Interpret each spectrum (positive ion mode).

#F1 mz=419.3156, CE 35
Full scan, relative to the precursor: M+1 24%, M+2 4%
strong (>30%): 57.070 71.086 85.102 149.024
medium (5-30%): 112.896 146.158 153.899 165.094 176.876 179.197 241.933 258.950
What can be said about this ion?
Tentative formulas, best first: C26H43O4+ 0.78. Top candidate: [M+H]+ of C26H42O4. Assuming C26H43O4+: main product ions: 149.024 C8H5O3+, 85.102 C6H13+, 71.086 C5H11+, 57.070 C4H9+. Retention time: 633 s.

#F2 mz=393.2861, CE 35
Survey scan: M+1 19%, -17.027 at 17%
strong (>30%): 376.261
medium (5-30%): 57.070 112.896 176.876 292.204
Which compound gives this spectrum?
Tentatively CC(C)(C)C(=O)Nc1cc(NC(=O)C(C)(C)C)cc(NC(=O)C(C)(C)C)c1 or a related isomer (C21H33N3O3, [M+NH4]+). Class: Benzene and substituted derivatives. Retention time: 634 s.
Ranked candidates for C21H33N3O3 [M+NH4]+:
CC(C)(C)C(=O)Nc1cc(NC(=O)C(C)(C)C)cc(NC(=O)C(C)(C)C)c1 0.43
not listed 0.57
Annotated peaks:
57.070: C4H9+
292.204: C16H26N3O2+
376.261: C21H34N3O3+ (NH3 lost)

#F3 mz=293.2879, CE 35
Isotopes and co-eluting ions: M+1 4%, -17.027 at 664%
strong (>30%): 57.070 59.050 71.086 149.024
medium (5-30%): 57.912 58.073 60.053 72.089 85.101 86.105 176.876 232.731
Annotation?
Ion C16H38NO3+, likely [M+NH4]+ of C16H34O3; structure open. The selected precursor is its M+1 isotope peak. Retention time: 635 s.

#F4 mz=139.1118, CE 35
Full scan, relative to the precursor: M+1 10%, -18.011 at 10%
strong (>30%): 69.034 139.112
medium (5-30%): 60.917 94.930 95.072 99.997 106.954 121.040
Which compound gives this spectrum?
Ion C9H15O+, likely [M+H]+ of C9H14O; structure open. Retention time: 635 s.

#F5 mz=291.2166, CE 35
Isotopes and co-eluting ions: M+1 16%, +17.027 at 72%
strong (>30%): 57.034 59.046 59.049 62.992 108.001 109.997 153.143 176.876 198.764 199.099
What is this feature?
Best ion formula, uncertain: C15H31O5+. Much of the strong signal is not assigned to this ion. Retention time: 635 s.

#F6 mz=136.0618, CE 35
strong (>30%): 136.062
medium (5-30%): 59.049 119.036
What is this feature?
Composition C5H6N5+; not identified further. A better scan would help confirm this. Retention time: 635 s.
Annotated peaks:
119.036: C5H3N4+ (NH3 lost)
136.062: precursor

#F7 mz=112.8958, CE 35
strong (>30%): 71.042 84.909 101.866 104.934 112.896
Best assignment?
Likely inorganic or metal-containing ion. Retention time: 633 s.

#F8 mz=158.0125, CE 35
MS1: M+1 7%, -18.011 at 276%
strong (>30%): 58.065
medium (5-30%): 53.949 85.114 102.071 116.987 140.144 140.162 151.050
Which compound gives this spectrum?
Likely inorganic or metal-containing ion. A better scan would help confirm this. Retention time: 634 s.

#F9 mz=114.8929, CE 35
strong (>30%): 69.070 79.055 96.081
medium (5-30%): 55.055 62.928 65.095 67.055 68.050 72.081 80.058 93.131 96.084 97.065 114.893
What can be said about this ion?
No annotation. The spectrum may be mixed. Retention time: 634 s.

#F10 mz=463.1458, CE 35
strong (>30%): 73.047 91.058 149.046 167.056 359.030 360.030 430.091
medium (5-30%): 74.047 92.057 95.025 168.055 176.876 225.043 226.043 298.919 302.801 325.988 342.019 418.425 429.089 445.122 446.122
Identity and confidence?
Likely siloxane background ion. Retention time: 637 s.

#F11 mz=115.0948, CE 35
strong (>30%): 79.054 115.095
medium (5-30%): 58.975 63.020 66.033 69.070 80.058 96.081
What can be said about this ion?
Tentatively Caprolactam, OC1=NCCCCC1 (C6H11NO, [M+H]+). The selected precursor is its M+1 isotope peak. The spectrum may be mixed. Retention time: 632 s.

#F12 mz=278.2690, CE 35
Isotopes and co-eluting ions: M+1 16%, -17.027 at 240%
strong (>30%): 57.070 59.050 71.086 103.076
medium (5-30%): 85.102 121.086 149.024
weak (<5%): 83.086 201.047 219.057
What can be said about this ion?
Tentatively 1-[2-(2-methoxyethoxy)ethoxy]decane, CCCCCCCCCCOCCOCCOC or a related isomer (C15H32O3, [M+NH4]+). Retention time: 636 s.
Ranked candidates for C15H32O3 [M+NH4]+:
1-[2-(2-methoxyethoxy)ethoxy]decane, CCCCCCCCCCOCCOCCOC 0.52
2-(1-decoxypropan-2-yloxy)ethanol, CCCCCCCCCCOCC(C)OCCO 0.04
not listed 0.44
Annotated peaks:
57.070: C4H9+
59.050: C3H7O+
71.086: C5H11+
85.102: C6H13+
103.076: C5H11O2+
121.086: C5H13O3+

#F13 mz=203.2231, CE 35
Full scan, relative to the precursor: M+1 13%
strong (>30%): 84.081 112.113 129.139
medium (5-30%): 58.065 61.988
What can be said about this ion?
Spermine, NCCCNCCCCNCCCN; C10H26N4, [M+H]+. No standard was run. Class: Organonitrogen compounds. Retention time: 634 s.
Ranked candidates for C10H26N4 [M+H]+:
Spermine, NCCCNCCCCNCCCN 0.93
not listed 0.07
Annotated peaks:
58.065: C3H8N+
84.081: C5H10N+
129.139: C7H17N2+ from *CCCCNCCCN

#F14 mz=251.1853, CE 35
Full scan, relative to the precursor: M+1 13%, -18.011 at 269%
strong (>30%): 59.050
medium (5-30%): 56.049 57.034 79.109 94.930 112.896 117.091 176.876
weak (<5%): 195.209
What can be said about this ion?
Tentatively Tetrapropylene glycol, CC(O)COC(C)COC(C)COC(C)CO (C12H26O5, [M+H]+). Class: Organooxygen compounds. Retention time: 633 s.
Ranked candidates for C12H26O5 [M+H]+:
Tetrapropylene glycol, CC(O)COC(C)COC(C)COC(C)CO 0.52
CC(O)COC(C)COCC(C)OCC(C)O 0.06
1-[2-[2-(2-hydroxypropoxy)propoxy]propoxy]propan-2-ol, CC(O)COCC(C)OCC(C)OCC(C)O 0.05
CC(O)COCC(C)OC(C)COCC(C)O 0.05
3-[3-[3-(3-hydroxypropoxy)propoxy]propoxy]propan-1-ol, OCCCOCCCOCCCOCCCO 0.05
not listed 0.27
Annotated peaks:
57.034: C3H5O+
59.050: C3H7O+
117.091: C6H13O2+

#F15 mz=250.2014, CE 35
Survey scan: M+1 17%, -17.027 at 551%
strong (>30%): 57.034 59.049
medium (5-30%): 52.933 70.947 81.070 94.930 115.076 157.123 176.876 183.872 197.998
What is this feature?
Best ion formula, uncertain: C12H28NO4+. Retention time: 637 s.
Ranked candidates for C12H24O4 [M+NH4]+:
C=CCOCC(C)OCC(C)OCC(C)O 0.31
2-[2-(2-prop-2-enoxypropoxy)propoxy]propan-1-ol, C=CCOC(C)COC(C)COC(C)CO 0.05
not listed 0.64
Annotated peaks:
57.034: C3H5O+
59.049: C3H7O+
81.070: C6H9+
115.076: C6H11O2+
157.123: C9H17O2+ (C3H11NO2 lost)

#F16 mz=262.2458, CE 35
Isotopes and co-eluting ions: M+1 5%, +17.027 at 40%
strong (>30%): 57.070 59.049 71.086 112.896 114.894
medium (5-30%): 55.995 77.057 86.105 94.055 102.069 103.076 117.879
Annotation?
Ion C15H33O3+, likely [M+H]+ of C15H32O3; structure open. Class: Organooxygen compounds. The selected precursor is its M+1 isotope peak. Retention time: 633 s.

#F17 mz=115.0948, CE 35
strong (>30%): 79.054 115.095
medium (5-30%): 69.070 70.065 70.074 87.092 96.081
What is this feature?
Tentatively Caprolactam, OC1=NCCCCC1 (C6H11NO, [M+H]+). The selected precursor is its M+1 isotope peak. The spectrum may be mixed. Retention time: 637 s.

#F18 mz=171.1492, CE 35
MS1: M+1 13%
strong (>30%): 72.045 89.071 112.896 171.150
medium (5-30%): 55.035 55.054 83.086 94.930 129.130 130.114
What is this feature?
Tentatively 3-Cyclohexyl-1,1-dimethylurea, CN(C)C(=O)NC1CCCCC1 (C9H18N2O, [M+H]+). Retention time: 637 s.
Ranked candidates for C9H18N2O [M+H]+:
3-Cyclohexyl-1,1-dimethylurea, CN(C)C(=O)NC1CCCCC1 0.60
N,N,4,4,6-pentamethyl-5,6-dihydro-1,3-oxazin-2-amine, CC1CC(C)(C)N=C(N(C)C)O1 0.05
not listed 0.35
Annotated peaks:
55.054: C4H7+
72.045: C3H6NO+ (C6H13N lost)
83.086: C6H11+ (C3H8N2O lost)
89.071: C3H9N2O+ (C6H10 lost)
171.150: precursor

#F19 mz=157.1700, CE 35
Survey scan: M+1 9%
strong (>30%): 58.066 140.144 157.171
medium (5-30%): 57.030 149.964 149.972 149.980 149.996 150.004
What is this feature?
Tentatively 4-Amino-2,2,6,6-tetramethylpyridine, CC1(C)CC(N)CC(C)(C)N1 (C9H20N2, [M+H]+). Retention time: 634 s.
Ranked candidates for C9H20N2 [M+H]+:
4-Amino-2,2,6,6-tetramethylpyridine, CC1(C)CC(N)CC(C)(C)N1 0.54
not listed 0.46
Annotated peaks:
58.066: C3H8N+ (C6H13N lost)
140.144: C9H18N+ (NH3 lost)
157.171: precursor

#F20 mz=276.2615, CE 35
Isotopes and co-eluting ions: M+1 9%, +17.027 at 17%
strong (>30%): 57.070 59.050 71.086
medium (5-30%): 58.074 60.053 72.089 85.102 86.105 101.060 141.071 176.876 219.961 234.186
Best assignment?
Ion C16H35O3+, likely [M+H]+ of C16H34O3; structure open. The selected precursor is its M+1 isotope peak. Retention time: 636 s.

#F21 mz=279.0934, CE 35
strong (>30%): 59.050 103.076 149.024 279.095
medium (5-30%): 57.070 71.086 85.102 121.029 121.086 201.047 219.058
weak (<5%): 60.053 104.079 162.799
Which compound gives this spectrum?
Best ion formula, uncertain: C18H16OP+. Much of the strong signal is not assigned to this ion. The spectrum may be mixed. Retention time: 637 s.

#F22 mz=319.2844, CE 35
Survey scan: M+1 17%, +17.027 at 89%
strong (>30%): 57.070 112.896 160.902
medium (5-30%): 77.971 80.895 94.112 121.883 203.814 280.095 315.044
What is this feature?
Best ion formula, uncertain: C18H39O4+. Another ion of the same compound would help confirm this. Much of the strong signal is not assigned to this ion. Retention time: 635 s.

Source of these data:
Species: Vibrio cholerae
Acquired on: Thermo Fusion Orbitrap
Strain: N16961 background
Material: bacterial cells
Method: hilic pos
This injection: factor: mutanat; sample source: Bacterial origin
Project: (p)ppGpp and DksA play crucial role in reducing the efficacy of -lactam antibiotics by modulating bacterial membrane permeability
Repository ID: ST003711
